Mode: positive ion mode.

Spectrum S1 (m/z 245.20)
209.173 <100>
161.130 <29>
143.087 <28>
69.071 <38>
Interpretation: Likely inorganic or metal-containing ion. A better scan would help confirm this. Confidence 0.78. RT = 14.1 min

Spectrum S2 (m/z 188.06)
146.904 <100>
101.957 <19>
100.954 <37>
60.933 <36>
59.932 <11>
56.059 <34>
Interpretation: Likely inorganic or metal-containing ion. A better scan would help confirm this. Confidence 0.78. RT = 14.1 min

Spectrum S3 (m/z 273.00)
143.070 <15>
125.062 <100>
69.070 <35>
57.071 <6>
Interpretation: Likely inorganic or metal-containing ion. A better scan would help confirm this. Confidence 0.78. RT = 14.1 min

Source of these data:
Organism: Mus musculus
Acquired on: ABI Sciex 5600 TripleTOF
Material: serum
Genotype: Ahr heterozygous (Ahr+/-)
Treatment: none (chow diet)
Run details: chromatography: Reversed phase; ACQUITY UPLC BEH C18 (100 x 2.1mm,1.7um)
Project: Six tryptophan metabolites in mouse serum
